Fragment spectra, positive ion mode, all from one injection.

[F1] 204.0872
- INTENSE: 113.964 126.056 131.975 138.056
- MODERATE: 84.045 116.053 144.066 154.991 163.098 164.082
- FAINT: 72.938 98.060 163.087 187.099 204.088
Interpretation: Best ion formula, uncertain: C8H14NO5+. The call may need more than this one scan. Some main peaks are unassigned, so the spectrum may be mixed. Retention 314 s.

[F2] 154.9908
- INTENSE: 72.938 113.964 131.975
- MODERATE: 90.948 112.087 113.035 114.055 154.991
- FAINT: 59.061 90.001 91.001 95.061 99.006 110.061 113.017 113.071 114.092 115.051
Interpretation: Reads as inorganic or metal-containing ion. Estimated probability 0.80. Retention 306 s.

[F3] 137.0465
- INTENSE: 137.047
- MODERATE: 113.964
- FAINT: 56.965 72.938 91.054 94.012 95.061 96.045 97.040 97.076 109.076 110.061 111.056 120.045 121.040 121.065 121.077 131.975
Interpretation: Best ion formula, uncertain: C5H5N4O+. A better scan would help confirm this. Retention 305 s.

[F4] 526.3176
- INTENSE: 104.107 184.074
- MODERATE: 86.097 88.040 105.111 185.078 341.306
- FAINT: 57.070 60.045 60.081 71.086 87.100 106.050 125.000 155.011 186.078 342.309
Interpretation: Tentatively the lipid LPS 18:0 (C24H48NO9P, [M+H]+). Estimated probability 0.67. Retention 322 s.
Annotated peaks: 57.070 C4H9+; 60.045 C2H6NO+; 60.081 C3H10N+; 71.086 C5H11+; 86.097 C5H12N+; 88.040 C3H6NO2+; 104.107 C5H14NO+; 106.050 C3H8NO3+; 125.000 C2H6O4P+; 155.011 C3H8O5P+; 184.074 C5H15NO4P+; 341.306 C21H41O3+

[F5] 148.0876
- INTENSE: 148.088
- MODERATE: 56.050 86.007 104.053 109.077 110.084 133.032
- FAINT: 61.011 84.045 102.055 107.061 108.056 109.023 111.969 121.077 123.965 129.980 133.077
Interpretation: Best ion formula, uncertain: C8H10N3+. Another ion of the same compound would help confirm this. Retention 318 s.

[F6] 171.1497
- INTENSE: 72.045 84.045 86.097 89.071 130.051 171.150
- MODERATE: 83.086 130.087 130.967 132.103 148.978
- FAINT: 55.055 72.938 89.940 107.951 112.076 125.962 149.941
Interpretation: C9H19N2O+; most likely C9H18N2O as [M+H]+. No structure assigned. Estimated probability 0.85. Retention 317 s.
Possible structures for C9H18N2O [M+H]+ (probability): 3-Cyclohexyl-1,1-dimethylurea, CN(C)C(=O)NC1CCCCC1: 0.43; none of these: 0.57
Annotated peaks: 55.055 C4H7+; 72.045 C3H6NO+; 83.086 C6H11+; 84.045 C4H6NO+; 86.097 C5H12N+; 89.071 C3H9N2O+; 112.076 C6H10NO+; 171.150 precursor

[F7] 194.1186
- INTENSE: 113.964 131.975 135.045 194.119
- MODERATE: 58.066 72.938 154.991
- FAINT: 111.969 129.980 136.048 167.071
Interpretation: Best ion formula, uncertain: C11H16NO2+. Retention 310 s.

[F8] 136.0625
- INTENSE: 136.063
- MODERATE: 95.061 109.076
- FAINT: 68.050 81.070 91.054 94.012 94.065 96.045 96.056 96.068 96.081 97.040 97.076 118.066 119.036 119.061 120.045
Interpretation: Best ion formula, uncertain: C5H6N5+. Retention 322 s.

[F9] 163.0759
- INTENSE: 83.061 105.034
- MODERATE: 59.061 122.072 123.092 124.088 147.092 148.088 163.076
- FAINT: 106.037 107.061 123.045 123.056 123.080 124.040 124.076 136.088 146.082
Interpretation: The ion is C10H11O2+. Retention 317 s.

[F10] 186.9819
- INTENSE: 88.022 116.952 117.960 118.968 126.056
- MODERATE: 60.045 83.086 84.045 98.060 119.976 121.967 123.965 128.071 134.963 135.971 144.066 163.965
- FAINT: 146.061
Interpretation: Reads as inorganic or metal-containing ion. A better scan would help confirm this. Estimated probability 0.78. Retention 307 s.

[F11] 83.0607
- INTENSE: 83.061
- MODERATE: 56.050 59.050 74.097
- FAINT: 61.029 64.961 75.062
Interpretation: C4H7N2+; most likely C4H6N2 as [M+H]+. No structure assigned. Retention 316 s.

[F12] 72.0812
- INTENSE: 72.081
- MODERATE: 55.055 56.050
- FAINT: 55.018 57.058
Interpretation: C4H10N+; most likely C4H9N as [M+H]+. No structure assigned. Estimated probability 0.91. Retention 319 s.
Possible structures for C4H9N [M+H]+ (probability): Pyrrolidine, C1CCNC1: 0.26; 3-Buten-1-amine, C=CCCN: 0.08; cyclopropyl(methanidyl)azanium, [CH2-][NH2+]C1CC1: 0.03; none of these: 0.63
Annotated peaks: 55.055 C4H7+; 56.050 C3H6N+; 72.081 precursor

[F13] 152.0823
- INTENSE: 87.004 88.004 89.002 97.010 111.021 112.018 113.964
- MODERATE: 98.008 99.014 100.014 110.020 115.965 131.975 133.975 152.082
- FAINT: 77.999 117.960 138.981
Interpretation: Best ion formula, uncertain: C7H10N3O+. The call may need more than this one scan. Some main peaks are unassigned, so the spectrum may be mixed. Retention 305 s.

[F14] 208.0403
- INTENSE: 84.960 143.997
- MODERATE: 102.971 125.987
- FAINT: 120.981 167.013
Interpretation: Reads as calcium adduct ion (CaC7H10N3O2+). Estimated probability 0.80. Retention 303 s.

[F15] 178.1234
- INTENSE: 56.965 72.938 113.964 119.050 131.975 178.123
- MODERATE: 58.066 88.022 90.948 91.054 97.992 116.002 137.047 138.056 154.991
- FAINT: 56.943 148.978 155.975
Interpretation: Best ion formula, uncertain: C11H16NO+. The call may need more than this one scan. Some main peaks are unassigned, so the spectrum may be mixed. Retention 303 s.

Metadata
Sample origin: Mus musculus
Acquired on: Q-Exactive
Material: feces
Genotype: Apoe knockout
Project: ApoEKO IHC mousegut
Accession: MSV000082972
